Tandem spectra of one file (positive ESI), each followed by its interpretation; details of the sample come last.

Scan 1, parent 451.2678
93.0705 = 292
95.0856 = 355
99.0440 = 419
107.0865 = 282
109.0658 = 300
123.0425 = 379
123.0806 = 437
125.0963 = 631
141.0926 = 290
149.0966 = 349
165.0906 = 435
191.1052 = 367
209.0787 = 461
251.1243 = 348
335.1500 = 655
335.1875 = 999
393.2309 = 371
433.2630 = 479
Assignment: Small ions: 149.0966 C10H13O+, 109.0658 C7H9O+, 107.0865 C8H11+, 95.0856 C7H11+, 93.0705 C7H9+. No confident formula. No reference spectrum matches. RT 3.3 min.

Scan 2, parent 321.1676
71.0494 = 37 "C4H7O+"
85.0647 = 36 "C5H9O+"
93.0700 = 42 "C7H9+"
95.0854 = 49 "C7H11+"
97.0648 = 35 "C6H9O+"
99.0440 = 72 "C5H7O2+"
105.0700 = 38 "C8H9+"
107.0855 = 38 "C8H11+"
109.0648 = 65 "C7H9O+"
119.0860 = 37 "C9H11+"
123.0819 = 59
125.0961 = 47
127.1118 = 54 "C8H15O+"
133.1028 = 34
135.0805 = 97 "C9H11O+"
153.0909 = 41 "C9H13O2+"
155.1087 = 33
321.1664 = 999 "C16H26NaO5+ precursor"
Assignment: Ion C16H26NaO5+, likely [M+Na]+ of C16H26O5; structure open. A better scan would help confirm this. RT 3.4 min.

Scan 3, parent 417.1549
71.0493 = 276 "C4H7O+"
81.0700 = 58 "C6H9+"
83.0492 = 62 "C5H7O+"
95.0490 = 50 "C6H7O+"
95.0855 = 67 "C7H11+"
99.0440 = 999 "C5H7O2+"
107.0854 = 54 "C8H11+"
109.0648 = 51 "C7H9O+"
111.0804 = 61 "C7H11O+"
123.0806 = 92
125.0963 = 55
165.0912 = 54 "C10H13O2+"
167.0703 = 396 "C9H11O3+"
173.0597 = 75 "C11H9O2+"
181.0495 = 244 "C9H9O4+"
191.0703 = 168 "C11H11O3+"
213.1124 = 59 "C11H17O4+"
383.2054 = 146
Assignment: Ion C22H25O8+, likely [M+H]+ of C22H24O8; structure open. A better scan would help confirm this. RT 3.4 min.
Candidates, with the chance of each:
- COc1cc(C2OCC3C(c4cc(OC)c5c(c4)OCO5)OCC23)cc(OC)c1O as [M+H]+: 0.06
- COc1cc(C2OCC3C(c4cc(OC)c(O)c(OC)c4)OCC23)cc(C=O)c1O as [M+H]+: 0.03
- Ciwujiatone, COc1cc(C(=O)C2COC(c3cc(OC)c(O)c(OC)c3)C2CO)cc(OC)c1O as [M+H-H2O]+: 0.03
- 1-Acetoxypinoresinol, COc1cc(C2OCC3(OC(C)=O)C(c4ccc(O)c(OC)c4)OCC23)ccc1O as [M+H]+: 0.03
- not listed: 0.85

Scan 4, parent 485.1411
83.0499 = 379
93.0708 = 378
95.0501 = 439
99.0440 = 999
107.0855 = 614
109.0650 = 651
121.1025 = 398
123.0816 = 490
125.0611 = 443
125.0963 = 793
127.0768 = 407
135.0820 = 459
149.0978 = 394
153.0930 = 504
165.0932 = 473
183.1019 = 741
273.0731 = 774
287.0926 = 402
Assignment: Small ions: 107.0855 C8H11+, 95.0501 C6H7O+, 93.0708 C7H9+, 83.0499 C5H7O+. No confident formula. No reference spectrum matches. RT 3.3 min.

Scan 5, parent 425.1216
83.0499 = 170 "C5H7O+"
85.0649 = 251 "C5H9O+"
93.0699 = 235 "C7H9+"
95.0492 = 235 "C6H7O+"
95.0857 = 226 "C7H11+"
99.0440 = 400 "C5H7O2+"
107.0856 = 317 "C8H11+"
109.0650 = 326 "C7H9O+"
111.0804 = 182 "C7H11O+"
123.0437 = 296 "C7H7O2+"
123.0805 = 308
125.0964 = 298
135.0823 = 180
149.0981 = 198
153.0931 = 233
165.0908 = 218 "C10H13O2+"
230.0548 = 999 "C11H11NaO4+•"
425.1237 = 694 "C21H22NaO8+ precursor"
Assignment: Ion formula probably C21H22NaO8+. Another ion of the same compound would help confirm this. RT 3.3 min.

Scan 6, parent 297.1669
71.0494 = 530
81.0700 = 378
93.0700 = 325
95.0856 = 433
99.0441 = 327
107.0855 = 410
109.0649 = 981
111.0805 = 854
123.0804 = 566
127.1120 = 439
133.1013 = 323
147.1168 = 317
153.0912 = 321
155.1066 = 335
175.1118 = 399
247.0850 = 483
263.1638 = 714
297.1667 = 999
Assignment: Small ions: 147.1168 C11H15+, 133.1013 C10H13+, 107.0855 C8H11+, 95.0856 C7H11+, 93.0700 C7H9+, 81.0700 C6H9+. No confident formula. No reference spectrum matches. RT 3.3 min.

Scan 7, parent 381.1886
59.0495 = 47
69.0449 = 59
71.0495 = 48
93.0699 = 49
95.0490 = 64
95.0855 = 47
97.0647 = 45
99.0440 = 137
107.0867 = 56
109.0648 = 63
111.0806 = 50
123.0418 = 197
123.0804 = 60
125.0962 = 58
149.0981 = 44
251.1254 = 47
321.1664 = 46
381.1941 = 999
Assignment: Neutral losses: C2H4O2 to 321.1664. Small ions: 107.0867 C8H11+, 95.0855 C7H11+, 93.0699 C7H9+, 69.0449 C3H5N2+, 59.0495 C3H7O+. Ranked ion formulas (unconfirmed): C16H25N6O5+ 0.08. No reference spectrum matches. RT 3.3 min.

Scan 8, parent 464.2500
93.0699 = 147 "C7H9+"
97.1012 = 248 "C7H13+"
107.0856 = 115 "C8H11+"
123.0804 = 208
125.0962 = 451
139.0755 = 717 "C8H11O2+"
151.0753 = 233 "C9H11O2+"
167.0703 = 551 "C9H11O3+"
189.1123 = 427 "C9H17O4+"
227.1276 = 999 "C12H19O4+"
241.1071 = 202 "C12H17O5+"
245.1380 = 878 "C12H21O5+"
259.1168 = 146 "C12H19O6+"
349.1617 = 116
411.2001 = 210 "C21H31O8+ loss of 2 H2O + NH3"
413.2164 = 123
429.2105 = 283 "C21H33O9+ loss of H2O + NH3"
431.2279 = 199
Assignment: Ion formula probably C21H38NO10+. Another ion of the same compound would help confirm this. RT 3.4 min.

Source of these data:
Organism or sample type: Homo sapiens
Mass spectrometer: Q Exactive
Preparation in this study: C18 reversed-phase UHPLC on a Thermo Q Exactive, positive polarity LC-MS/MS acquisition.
Method: C18 RP-UHPLC, positive mode, Q Exactive
Material: feces
Title: ONR HumanStudy
Keywords: Sleep
Repository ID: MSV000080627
